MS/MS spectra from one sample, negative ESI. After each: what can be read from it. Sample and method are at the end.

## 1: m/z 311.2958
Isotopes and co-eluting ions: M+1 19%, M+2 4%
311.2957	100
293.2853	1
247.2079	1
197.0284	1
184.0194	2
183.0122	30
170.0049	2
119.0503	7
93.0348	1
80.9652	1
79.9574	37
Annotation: Ion C20H39O2-, likely [M-H]- of C20H40O2; structure open. Elutes at 0.7 min. Energy setting: 77.

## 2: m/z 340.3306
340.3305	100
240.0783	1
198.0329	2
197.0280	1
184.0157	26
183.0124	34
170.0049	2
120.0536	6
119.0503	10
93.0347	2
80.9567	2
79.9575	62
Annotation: Ion formula probably C22H43O2-. What was isolated is the M+1 isotope of that ion. The spectrum may be mixed. Elutes at 0.7 min. Energy setting: 77.

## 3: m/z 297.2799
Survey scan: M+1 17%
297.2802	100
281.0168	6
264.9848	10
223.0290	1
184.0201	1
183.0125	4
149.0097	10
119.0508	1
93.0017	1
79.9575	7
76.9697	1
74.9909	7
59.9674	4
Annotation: Ion formula C19H37O2-; adduct and structure open. Elutes at 0.7 min. Energy setting: 77.

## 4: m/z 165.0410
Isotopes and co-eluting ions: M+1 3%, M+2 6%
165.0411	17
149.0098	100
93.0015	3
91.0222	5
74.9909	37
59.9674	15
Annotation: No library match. Tentative formulas, best first: C6H13OS2- 0.39. Elutes at 0.7 min. Energy setting: 77.

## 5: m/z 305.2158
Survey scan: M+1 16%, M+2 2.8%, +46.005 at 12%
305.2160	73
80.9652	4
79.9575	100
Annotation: Likely 1-Hexadecanesulfonic acid, CCCCCCCCCCCCCCCCS(=O)(=O)O or a close isomer (C16H34O3S, [M-H]-). Likely class: Organic sulfonic acids and derivatives. (p = 0.80). Elutes at 0.7 min. Energy setting: 77.
Chance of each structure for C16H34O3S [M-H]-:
  0.80 1-Hexadecanesulfonic acid, CCCCCCCCCCCCCCCCS(=O)(=O)O
  0.20 other

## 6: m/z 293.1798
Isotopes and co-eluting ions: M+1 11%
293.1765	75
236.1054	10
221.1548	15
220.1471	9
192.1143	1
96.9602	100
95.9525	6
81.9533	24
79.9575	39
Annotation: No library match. Tentative formulas, best first: C14H29O4S- 0.19. Elutes at 0.8 min. Energy setting: 77.

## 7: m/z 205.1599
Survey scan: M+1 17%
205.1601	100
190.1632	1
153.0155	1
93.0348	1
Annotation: Ion formula C14H21O-; adduct and structure open. Elutes at 0.8 min. Energy setting: 77.

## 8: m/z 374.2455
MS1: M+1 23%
374.2456	100	C21H32N3O3- precursor
316.1691	1
290.1879	1	C16H24N3O2- (C5H8O lost)
289.1795	1	C16H23N3O2-•
232.1092	2	C12H14N3O2- (C9H18O lost)
Annotation: Tentatively CC(C)(C)C(=O)Nc1cc(NC(=O)C(C)(C)C)cc(NC(=O)C(C)(C)C)c1 (C21H33N3O3, [M-H]-). (p = 0.55). Elutes at 0.8 min. Energy setting: 77.
Chance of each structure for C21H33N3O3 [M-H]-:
  0.55 CC(C)(C)C(=O)Nc1cc(NC(=O)C(C)(C)C)cc(NC(=O)C(C)(C)C)c1
  0.45 other

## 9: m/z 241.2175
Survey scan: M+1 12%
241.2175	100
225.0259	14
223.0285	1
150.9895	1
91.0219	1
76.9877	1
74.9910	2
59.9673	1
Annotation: Ion formula probably C15H29O2-. Elutes at 0.8 min. Energy setting: 77.

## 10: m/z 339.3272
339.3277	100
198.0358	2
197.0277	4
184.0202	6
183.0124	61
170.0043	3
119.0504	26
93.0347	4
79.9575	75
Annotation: Ion formula probably C22H43O2-. The spectrum may be mixed. Elutes at 0.8 min. Energy setting: 77.

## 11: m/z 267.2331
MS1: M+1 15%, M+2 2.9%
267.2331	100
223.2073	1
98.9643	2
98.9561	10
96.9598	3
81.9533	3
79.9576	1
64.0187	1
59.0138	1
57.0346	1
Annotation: Ion formula C17H31O2-; adduct and structure open. Possibly formed in the source. Elutes at 0.8 min. Energy setting: 77.

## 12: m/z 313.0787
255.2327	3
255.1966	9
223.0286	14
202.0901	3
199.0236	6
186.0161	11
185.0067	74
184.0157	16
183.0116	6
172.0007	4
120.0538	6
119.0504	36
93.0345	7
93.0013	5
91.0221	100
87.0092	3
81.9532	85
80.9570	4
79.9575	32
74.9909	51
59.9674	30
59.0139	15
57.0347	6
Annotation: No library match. Formula: undetermined. The spectrum may be mixed. Elutes at 0.8 min. Energy setting: 77.

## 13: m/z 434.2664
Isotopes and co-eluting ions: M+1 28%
374.2457	100	C21H32N3O3- (C2H4O2 lost)
374.1831	3
360.1270	2
59.0139	11	C2H3O2-
Annotation: Ion C23H36N3O5-, likely [M+CH3COO]- of C21H33N3O3; structure open. Likely class: Benzene and substituted derivatives. (p = 0.78). Elutes at 0.8 min. Energy setting: 77.
Chance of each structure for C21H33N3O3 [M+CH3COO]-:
  0.49 CC(C)(C)C(=O)Nc1cc(NC(=O)C(C)(C)C)cc(NC(=O)C(C)(C)C)c1
  0.04 N-[3,5-bis(3-methylbutanoylamino)phenyl]-3-methylbutanamide, CC(C)CC(=O)Nc1cc(NC(=O)CC(C)C)cc(NC(=O)CC(C)C)c1
  0.47 other

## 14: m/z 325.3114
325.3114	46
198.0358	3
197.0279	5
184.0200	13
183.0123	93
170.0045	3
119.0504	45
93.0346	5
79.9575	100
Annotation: Ion formula probably C21H41O2-. The spectrum may be mixed. Elutes at 0.8 min. Energy setting: 77.

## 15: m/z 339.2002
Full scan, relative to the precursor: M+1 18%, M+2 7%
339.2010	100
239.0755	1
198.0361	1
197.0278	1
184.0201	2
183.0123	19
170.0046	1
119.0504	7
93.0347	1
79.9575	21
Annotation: Reads as calcium adduct ion (CaC13H35N2O3S-). (p = 0.50). Elutes at 0.8 min. Energy setting: 77.

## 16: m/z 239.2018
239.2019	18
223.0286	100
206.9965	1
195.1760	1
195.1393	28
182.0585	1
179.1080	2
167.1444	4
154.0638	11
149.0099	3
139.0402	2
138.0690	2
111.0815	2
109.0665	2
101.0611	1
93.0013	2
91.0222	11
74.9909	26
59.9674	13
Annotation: Ion formula C15H27O2-; adduct and structure open. Some main peaks are unassigned, so the spectrum may be mixed. The spectrum may be mixed. Elutes at 0.8 min. Energy setting: 77.

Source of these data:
Acquired on: Thermo Orbitrap Exploris 240
Preparation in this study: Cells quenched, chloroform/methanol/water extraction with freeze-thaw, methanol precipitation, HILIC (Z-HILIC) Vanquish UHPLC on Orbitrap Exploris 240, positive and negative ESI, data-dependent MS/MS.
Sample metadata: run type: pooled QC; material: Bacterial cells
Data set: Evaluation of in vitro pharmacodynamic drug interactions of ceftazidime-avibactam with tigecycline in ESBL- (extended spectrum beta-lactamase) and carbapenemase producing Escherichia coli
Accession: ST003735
